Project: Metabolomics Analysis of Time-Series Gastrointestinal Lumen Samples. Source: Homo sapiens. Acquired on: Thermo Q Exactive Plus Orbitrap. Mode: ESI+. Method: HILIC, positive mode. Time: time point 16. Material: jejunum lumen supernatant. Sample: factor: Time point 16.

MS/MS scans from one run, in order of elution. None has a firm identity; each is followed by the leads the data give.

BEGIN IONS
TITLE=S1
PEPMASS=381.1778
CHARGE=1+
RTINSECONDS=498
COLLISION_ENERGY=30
56.050 10 C3H6N+
74.060 100 C3H8NO+
84.045 11 C4H6NO+
113.035 10 C4H5N2O2+
120.081 18 C8H10N+
129.066 31 C5H9N2O2+
166.088 9 C9H12NO2+
171.077 13 C7H11N2O3+
188.104 13 C7H14N3O3+
199.072 11 C8H11N2O4+
216.099 68 C8H14N3O4+
221.129 14 C12H17N2O2+
246.077 11 C13H12NO4+
263.102 9
280.129 9
318.146 18 C16H20N3O4+ loss of CH5NO2
364.151 10 C17H22N3O6+ loss of NH3
381.177 11 C17H25N4O6+ precursor
END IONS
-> Tentatively Thr-Asn-Phe, CC(O)C(N)C(=O)NC(CC(N)=O)C(=O)NC(Cc1ccccc1)C(=O)O or a related isomer (C17H24N4O6, [M+H]+). Likely class: Polypeptides. Estimated probability 0.69.
Candidates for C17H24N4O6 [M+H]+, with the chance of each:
- Thr-Asn-Phe, CC(O)C(N)C(=O)NC(CC(N)=O)C(=O)NC(Cc1ccccc1)C(=O)O 0.69
- not listed 0.31

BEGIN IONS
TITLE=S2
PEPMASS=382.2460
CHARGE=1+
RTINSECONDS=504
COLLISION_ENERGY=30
86.097 27 C5H12N+
110.072 23 C5H8N3+
126.055 2
154.050 2
156.077 100 C6H10N3O2+
166.086 2
189.088 7 C7H13N2O4+
199.181 9 C11H23N2O+
217.082 6
251.152 2
269.161 10 C12H21N4O3+
382.247 22 C18H32N5O4+ precursor
END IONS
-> Tentatively CCC(C)C(NC(=O)C(N)CC(C)C)C(=O)NC(Cc1cnc[nH]1)C(=O)O or a related isomer (C18H31N5O4, [M+H]+). Likely class: Polypeptides. Estimated probability 0.52.

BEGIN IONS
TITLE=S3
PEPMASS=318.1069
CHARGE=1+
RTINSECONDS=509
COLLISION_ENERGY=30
72.081 19 C4H10N+
138.016 3
143.118 8 C7H15N2O+
148.061 12 C5H10NO4+
155.043 78 C4H8N2NaO3+
158.059 2
171.114 10 C8H15N2O2+
204.063 2
219.099 9 C11H16NaO3+ loss of C2HN3O2
301.083 3
318.107 100 C13H17N3NaO5+ precursor
END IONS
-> Tentative composition C13H17N3NaO5+. Estimated probability 0.65.

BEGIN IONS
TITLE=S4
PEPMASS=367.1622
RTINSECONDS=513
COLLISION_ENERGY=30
56.050 5 C3H6N+
60.045 5 C2H6NO+
70.065 12 C4H8N+
84.081 3
87.056 21 C3H7N2O+
104.053 9
120.081 31 C8H10N+
133.061 42 C4H9N2O3+
156.077 3
162.092 10 C10H12NO+
169.135 2
203.053 3
205.057 7 C5H9N4O5+
207.113 100 C11H15N2O2+
207.136 3
235.108 21 C12H15N2O3+
244.167 3
367.161 5 C16H23N4O6+ precursor
END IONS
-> Tentatively Ser-Phe-Asn, NC(=O)CC(NC(=O)C(Cc1ccccc1)NC(=O)C(N)CO)C(=O)O or a related isomer (C16H22N4O6, [M+H]+). Likely class: Polypeptides. Estimated probability 0.52.
Candidates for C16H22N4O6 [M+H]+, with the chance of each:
- Ser-Phe-Asn, NC(=O)CC(NC(=O)C(Cc1ccccc1)NC(=O)C(N)CO)C(=O)O 0.52
- not listed 0.48

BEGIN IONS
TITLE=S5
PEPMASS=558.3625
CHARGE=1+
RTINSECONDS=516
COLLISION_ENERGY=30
84.081 24 C5H10N+
86.097 7 C5H12N+
118.086 5 C5H12NO2+
129.103 54 C6H13N2O+
171.113 13 C8H15N2O2+
189.124 7 C8H17N2O3+
200.140 23 C9H18N3O2+
224.177 5 C12H22N3O+
242.150 9 C11H20N3O3+
270.182 10 C13H24N3O3+
295.214 10 C15H27N4O2+
313.224 14 C15H29N4O3+
327.204 4 C15H27N4O4+
359.231 10
370.245 7
398.242 4
441.281 9
558.363 100 C25H48N7O7+ precursor
END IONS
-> Tentative composition C25H48N7O7+. Estimated probability 0.79.

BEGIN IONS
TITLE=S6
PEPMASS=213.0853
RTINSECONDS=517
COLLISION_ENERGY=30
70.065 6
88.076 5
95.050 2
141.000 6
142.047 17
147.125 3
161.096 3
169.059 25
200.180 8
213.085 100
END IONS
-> Small ions: 88.076 C4H10NO+, 70.065 C4H8N+.

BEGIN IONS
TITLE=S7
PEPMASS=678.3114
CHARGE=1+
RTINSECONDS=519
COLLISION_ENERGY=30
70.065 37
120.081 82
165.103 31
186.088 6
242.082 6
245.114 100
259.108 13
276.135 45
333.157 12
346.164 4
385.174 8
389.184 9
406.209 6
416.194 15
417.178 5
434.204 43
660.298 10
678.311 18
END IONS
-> Small ions: 165.103 C9H13N2O+, 120.081 C8H10N+, 70.065 C4H8N+. Candidate ion formulas, none certain: C37H43F3N5O2S+ 0.39.

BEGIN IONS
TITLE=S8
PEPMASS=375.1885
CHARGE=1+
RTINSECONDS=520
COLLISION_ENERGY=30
72.081 58 C4H10N+
83.060 21 C4H7N2+
84.045 52 C4H6NO+
86.097 17 C5H12N+
101.071 12 C4H9N2O+
118.087 100 C5H12NO2+
167.082 12 C8H11N2O2+
183.113 13 C9H15N2O2+
195.077 24 C9H11N2O3+
212.104 58 C9H14N3O3+
213.087 24 C9H13N2O4+
229.120 18
230.115 13 C9H16N3O4+
240.098 35 C10H14N3O4+
241.083 30 C10H13N2O5+
258.109 22 C10H16N3O5+
357.178 90 C15H25N4O6+ loss of H2O
375.186 12 C15H27N4O7+ precursor
END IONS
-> Tentatively Gln-Glu-Val, CC(C)C(NC(=O)C(CCC(=O)O)NC(=O)C(N)CCC(N)=O)C(=O)O or a related isomer (C15H26N4O7, [M+H]+). Estimated probability 0.51.
Candidates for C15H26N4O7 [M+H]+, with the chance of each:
- Gln-Glu-Val, CC(C)C(NC(=O)C(CCC(=O)O)NC(=O)C(N)CCC(N)=O)C(=O)O 0.35
- Glu-Gln-Val, CC(C)C(NC(=O)C(CCC(N)=O)NC(=O)C(N)CCC(=O)O)C(=O)O 0.09
- not listed 0.56

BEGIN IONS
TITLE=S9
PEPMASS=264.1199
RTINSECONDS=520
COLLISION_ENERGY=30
90.055 7 C3H8NO2+
132.077 100 C4H10N3O2+
264.120 67 C9H18N3O6+ precursor
END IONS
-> Tentatively Creatine riboside, CN(CC(=O)O)C(N)=NC1OC(CO)C(O)C1O (C9H17N3O6, [M+H]+). Likely class: Carboxylic acids and derivatives. Estimated probability 0.70.
Candidates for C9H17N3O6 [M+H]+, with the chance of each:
- Creatine riboside, CN(CC(=O)O)C(N)=NC1OC(CO)C(O)C1O 0.70
- not listed 0.30

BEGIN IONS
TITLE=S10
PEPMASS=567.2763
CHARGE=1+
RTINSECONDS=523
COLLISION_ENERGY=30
63.028 3
63.032 2
293.159 6
321.156 2
337.186 4 C14H26N4NaO4+
339.165 4
365.181 1
367.162 1 C16H23N4O6+
383.191 3 C15H28N4NaO6+
404.229 2
436.218 11 C18H31N5NaO6+
461.249 9
462.235 1 C22H32N5O6+
480.244 13 C20H35N5NaO7+ loss of C3H5NO2
505.271 4
523.251 12 C21H36N6NaO8+ loss of C2H4O
549.267 7 C23H38N6NaO8+ loss of H2O
567.277 100 C23H40N6NaO9+ precursor
END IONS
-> Tentatively CC(NC(=O)C(NC(=O)C(N)C(C)O)C(C)C)C(=O)NC(C)C(=O)N1CCCC1C(=O)NC(CO)C(=O)O or a related isomer (C23H40N6O9, [M+Na]+). Estimated probability 0.51.
Candidates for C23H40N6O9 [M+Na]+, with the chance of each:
- CC(NC(=O)C(NC(=O)C(N)C(C)O)C(C)C)C(=O)NC(C)C(=O)N1CCCC1C(=O)NC(CO)C(=O)O 0.10
- not listed 0.90

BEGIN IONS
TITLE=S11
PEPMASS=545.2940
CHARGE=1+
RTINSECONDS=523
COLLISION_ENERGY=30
70.065 37 C4H8N+
72.081 3
74.060 6 C3H8NO+
169.097 4 C8H13N2O2+
173.129 38 C8H17N2O2+
201.124 47 C9H17N2O3+
203.103 100 C8H15N2O4+
227.140 3
229.155 3
254.150 3
272.161 42 C12H22N3O4+
274.140 10 C11H20N3O5+
315.202 6
325.188 3
343.199 26 C15H27N4O5+
345.178 3
545.289 3 C23H41N6O9+ precursor
END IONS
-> Ion C23H41N6O9+, likely [M+H]+ of C23H40N6O9; structure open. Likely class: Polypeptides. Estimated probability 0.87.
Candidates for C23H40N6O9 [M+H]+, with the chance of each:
- CC(NC(=O)C(NC(=O)C(N)C(C)O)C(C)C)C(=O)NC(C)C(=O)N1CCCC1C(=O)NC(CO)C(=O)O 0.46
- not listed 0.54

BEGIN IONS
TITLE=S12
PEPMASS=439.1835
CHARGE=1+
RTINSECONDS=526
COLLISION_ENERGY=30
83.061 28 C4H7N2+
84.045 35 C4H6NO+
101.071 11 C4H9N2O+
102.055 37 C4H8NO2+
130.050 27 C5H8NO3+
136.076 82 C8H10NO+
148.061 100 C5H10NO4+
202.087 22 C12H12NO2+
219.113 8 C12H15N2O2+
246.124 77 C13H16N3O2+
247.108 99 C13H15N2O3+
264.135 29 C13H18N3O3+
274.120 23 C14H16N3O3+
275.103 19 C14H15N2O4+
292.130 15 C14H18N3O4+
311.125 10 C14H19N2O6+
421.173 79 C19H25N4O7+ loss of H2O
422.157 8 C19H24N3O8+ loss of NH3
END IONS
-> [M+H]+ of C19H26N4O8; probably Gln-Tyr-Glu, NC(=O)CCC(N)C(=O)NC(Cc1ccc(O)cc1)C(=O)NC(CCC(=O)O)C(=O)O or a near isomer. Likely class: Polypeptides. Estimated probability 0.71.
Candidates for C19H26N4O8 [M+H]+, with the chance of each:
- Gln-Tyr-Glu, NC(=O)CCC(N)C(=O)NC(Cc1ccc(O)cc1)C(=O)NC(CCC(=O)O)C(=O)O 0.71
- not listed 0.29

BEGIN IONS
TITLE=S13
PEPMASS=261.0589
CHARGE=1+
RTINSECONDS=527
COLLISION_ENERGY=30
99.006 7 C2H4NaO3+
185.043 13 C6H10NaO5+ loss of C2H4O3
261.059 100 C8H14NaO8+ precursor
END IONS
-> The ion is C8H14NaO8+. Estimated probability 0.97.

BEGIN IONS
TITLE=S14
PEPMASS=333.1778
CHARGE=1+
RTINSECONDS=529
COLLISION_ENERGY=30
60.045 18 C2H6NO+
72.081 28 C4H10N+
83.061 14 C4H7N2+
84.045 12 C4H6NO+
101.071 8 C4H9N2O+
106.050 100 C3H8NO3+
138.092 8 C8H12NO+
155.118 10 C8H15N2O+
182.129 83 C9H16N3O+
183.113 96 C9H15N2O2+
200.140 44 C9H18N3O2+
210.124 31 C10H16N3O2+
211.108 19 C10H15N2O3+
228.135 20 C10H18N3O3+
298.140 7 C13H20N3O5+ loss of H2O + NH3
315.167 53 C13H23N4O5+ loss of H2O
316.151 6 C13H22N3O6+ loss of NH3
333.182 6
END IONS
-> Tentatively Gln-Val-Ser, CC(C)C(NC(=O)C(N)CCC(N)=O)C(=O)NC(CO)C(=O)O or a related isomer (C13H24N4O6, [M+H]+). Likely class: Polypeptides. Estimated probability 0.54.
Candidates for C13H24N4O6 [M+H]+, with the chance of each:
- Gln-Val-Ser, CC(C)C(NC(=O)C(N)CCC(N)=O)C(=O)NC(CO)C(=O)O 0.54
- not listed 0.46

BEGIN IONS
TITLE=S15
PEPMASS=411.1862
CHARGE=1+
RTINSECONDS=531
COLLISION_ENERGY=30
72.081 1
138.053 1 C5H9NNaO2+
156.077 3 C6H10N3O2+
169.059 2 C5H10N2NaO3+
177.100 1 C8H14N2NaO+
195.075 2 C7H12N2NaO3+
213.085 7 C7H14N2NaO4+
231.074 1
239.100 2
266.112 8 C10H17N3NaO4+
292.128 3 C12H19N3NaO4+
305.159 9 C13H22N4NaO3+
310.138 19 C12H21N3NaO5+
323.134 1 C12H20N4NaO5+ loss of C4H8O2
349.188 11
367.159 10 C14H24N4NaO6+ loss of C2H4O
393.176 5 C16H26N4NaO6+ loss of H2O
411.186 100 C16H28N4NaO7+ precursor
END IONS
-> Tentative composition C16H28N4NaO7+. Estimated probability 0.79.

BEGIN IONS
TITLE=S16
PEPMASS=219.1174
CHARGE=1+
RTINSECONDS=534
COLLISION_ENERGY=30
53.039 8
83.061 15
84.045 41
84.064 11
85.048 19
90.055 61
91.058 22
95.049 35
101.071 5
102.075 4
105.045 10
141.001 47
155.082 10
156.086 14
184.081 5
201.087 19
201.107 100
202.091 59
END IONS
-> The ion is C8H16N3O4+. What was isolated is the M+1 isotope of that ion.

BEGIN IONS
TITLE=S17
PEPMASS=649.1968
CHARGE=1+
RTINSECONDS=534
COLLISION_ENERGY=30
116.849 1
201.038 1 C6H10NaO6+
304.188 1
347.096 3 C12H20NaO10+
363.086 1
365.107 2 C12H22NaO11+
421.134 1 C17H25O12+
487.145 2 C19H28NaO13+
493.156 1 C20H29O14+
509.149 4 C18H30NaO15+
649.196 100 C25H38NaO18+ precursor
END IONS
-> Tentatively COc1cc(OC2OC(COC3OC(COC4OC(CO)C(O)C(O)C4O)C(O)C(O)C3O)C(O)C(O)C2O)ccc1O or a related isomer (C25H38O18, [M+Na]+). Estimated probability 0.52.

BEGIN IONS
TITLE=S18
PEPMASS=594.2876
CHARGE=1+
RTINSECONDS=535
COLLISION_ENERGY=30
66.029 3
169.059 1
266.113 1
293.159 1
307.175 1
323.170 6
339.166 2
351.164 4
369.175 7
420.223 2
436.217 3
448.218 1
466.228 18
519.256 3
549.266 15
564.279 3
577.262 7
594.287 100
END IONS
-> Neutral losses: NH3 to 577.262, CH3NO to 549.266, C2H5NO2 to 519.256.

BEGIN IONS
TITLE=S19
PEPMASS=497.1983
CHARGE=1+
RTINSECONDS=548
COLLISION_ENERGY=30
136.076 4 C8H10NO+
169.058 1 C5H10N2NaO3+
240.096 3 C8H15N3NaO4+
298.102 1
311.125 1 C14H19N2O6+
317.086 1
323.133 14 C12H20N4NaO5+
335.096 3 C9H15N6O8+
351.129 8 C13H20N4NaO6+
355.124 1 C12H20N4NaO7+
369.139 8 C13H22N4NaO7+
394.171 6 C15H25N5NaO6+
422.166 1 C16H25N5NaO7+ loss of C2H5NO2
426.161 1 C15H25N5NaO8+ loss of C3H5NO
440.176 8 C16H27N5NaO8+ loss of C2H3NO
462.163 3
479.188 1
497.199 100 C18H30N6NaO9+ precursor
END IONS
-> Ion C18H30N6NaO9+, likely [M+Na]+ of C18H30N6O9; structure open. Estimated probability 0.73.

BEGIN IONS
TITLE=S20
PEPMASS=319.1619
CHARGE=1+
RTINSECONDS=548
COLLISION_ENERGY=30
56.050 5 C3H6N+
74.060 100 C3H8NO+
84.045 12 C4H6NO+
90.055 3
101.071 5 C4H9N2O+
110.072 71 C5H8N3+
119.082 77 C4H11N2O2+
156.077 4
195.077 32 C9H11N2O3+
196.842 8
200.104 16 C8H14N3O3+
201.088 15 C8H13N2O4+
212.105 4
218.115 5 C8H16N3O4+
230.114 84 C9H16N3O4+ loss of C3H7NO2
241.082 22 C10H13N2O5+ loss of C2H10N2O
301.128 5
302.136 4 C12H20N3O6+ loss of NH3
END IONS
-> Tentatively Thr-Gln-Ala, CC(NC(=O)C(CCC(N)=O)NC(=O)C(N)C(C)O)C(=O)O or a related isomer (C12H22N4O6, [M+H]+). Estimated probability 0.63.
Candidates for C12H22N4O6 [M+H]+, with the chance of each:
- Thr-Gln-Ala, CC(NC(=O)C(CCC(N)=O)NC(=O)C(N)C(C)O)C(=O)O 0.63
- not listed 0.37

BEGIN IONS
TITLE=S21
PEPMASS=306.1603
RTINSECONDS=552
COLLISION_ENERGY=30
60.056 13
70.065 40 C4H8N+
104.053 4 C4H10NS+
112.088 10 C5H10N3+
115.087 2 C5H11N2O+
140.082 1
157.109 3 C6H13N4O+
158.093 3 C6H12N3O2+
174.070 1
175.119 24 C6H15N4O2+
193.084 1
246.129 2
247.111 6 C10H19N2O3S+ loss of CH5N3
272.107 1
289.135 19
306.160 100 C11H24N5O3S+ precursor
END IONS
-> Tentatively methionylarginine, CSCCC(N)C(=O)NC(CCCNC(=N)N)C(=O)O or a related isomer (C11H23N5O3S, [M+H]+). Likely class: Carboxylic acids and derivatives. Estimated probability 0.50.
Candidates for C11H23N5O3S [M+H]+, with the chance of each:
- methionylarginine, CSCCC(N)C(=O)NC(CCCNC(=N)N)C(=O)O 0.20
- Arginylmethionine, CSCCC(NC(=O)C(N)CCCNC(=N)N)C(=O)O 0.10
- not listed 0.70

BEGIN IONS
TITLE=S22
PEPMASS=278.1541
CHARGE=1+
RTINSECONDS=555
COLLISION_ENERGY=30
84.081 100 C5H10N+
101.108 7 C5H13N2+
104.053 4
129.103 26 C6H13N2O+
130.087 2
147.113 12 C6H15N2O2+
261.128 14 C11H21N2O3S+ loss of NH3
278.154 38 C11H24N3O3S+ precursor
END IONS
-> Tentatively Lys-Met, CSCCC(NC(=O)C(N)CCCCN)C(=O)O or a related isomer (C11H23N3O3S, [M+H]+). Likely class: Carboxylic acids and derivatives. Estimated probability 0.54.
Candidates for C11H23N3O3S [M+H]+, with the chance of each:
- Lys-Met, CSCCC(NC(=O)C(N)CCCCN)C(=O)O 0.54
- methionyllysine, CSCCC(N)C(=O)NC(CCCCN)C(=O)O 0.05
- not listed 0.41

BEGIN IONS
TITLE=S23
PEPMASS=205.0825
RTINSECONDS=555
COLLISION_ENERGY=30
76.040 8 C2H6NO2+
84.045 20 C4H6NO+
85.048 12
88.039 100 C3H6NO2+
90.055 69 C3H8NO2+
99.056 15 C4H7N2O+
102.055 8 C4H8NO2+
124.040 76 C6H6NO2+ loss of CH7NO3
130.050 28 C5H8NO3+ loss of C2H5NO2
141.066 17 C6H9N2O2+ loss of CH2O2 + H2O
145.061 32 C5H9N2O3+ loss of C2H4O2
148.061 30 C5H10NO4+ loss of C2H3NO
159.077 22 C6H11N2O3+ loss of CH2O2
170.045 72 C7H8NO4+ loss of H2O + NH3
187.072 24 C7H11N2O4+ loss of H2O
187.091 27
188.075 21
205.083 19 C7H13N2O5+ precursor
END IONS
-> [M+H]+ of C7H12N2O5; probably aspartylalanine, CC(NC(=O)C(N)CC(=O)O)C(=O)O or a near isomer. Likely class: Carboxylic acids and derivatives. Estimated probability 0.76.
Candidates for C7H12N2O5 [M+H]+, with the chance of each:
- aspartylalanine, CC(NC(=O)C(N)CC(=O)O)C(=O)O 0.76
- not listed 0.24

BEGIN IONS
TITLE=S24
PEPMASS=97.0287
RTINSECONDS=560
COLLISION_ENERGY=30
51.023 1 C4H3+ loss of CH2O2
53.003 2 C3HO+ loss of C2H4O
69.034 24 C4H5O+ loss of CO
71.013 12 C3H3O2+ loss of C2H2
97.029 100 C5H5O2+ precursor
END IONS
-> Ion C5H5O2+, likely [M+H]+ of C5H4O2; structure open. Estimated probability 0.87.
Candidates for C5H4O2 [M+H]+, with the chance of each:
- 4-Pyrone, O=c1ccocc1 0.14
- 2,5-dioxabicyclo[4.1.0]hepta-1(6),3-diene, C1=COC2=C(C2)O1 0.05
- not listed 0.81

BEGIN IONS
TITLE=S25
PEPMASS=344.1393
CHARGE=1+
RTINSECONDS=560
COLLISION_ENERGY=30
56.050 5 C3H6N+
104.053 9 C4H10NS+
110.072 51 C5H8N3+
156.077 100 C6H10N3O2+
167.093 5 C7H11N4O+
178.061 3
195.088 10 C8H11N4O2+
213.099 40 C8H13N4O3+
326.129 3
344.140 41 C13H22N5O4S+ precursor
END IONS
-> Tentatively CSCCC(N)C(=O)NCC(=O)NC(Cc1cnc[nH]1)C(=O)O or a related isomer (C13H21N5O4S, [M+H]+). Likely class: Carboxylic acids and derivatives. Estimated probability 0.61.
Candidates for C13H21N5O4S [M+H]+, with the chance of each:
- CSCCC(N)C(=O)NCC(=O)NC(Cc1cnc[nH]1)C(=O)O 0.61
- not listed 0.39
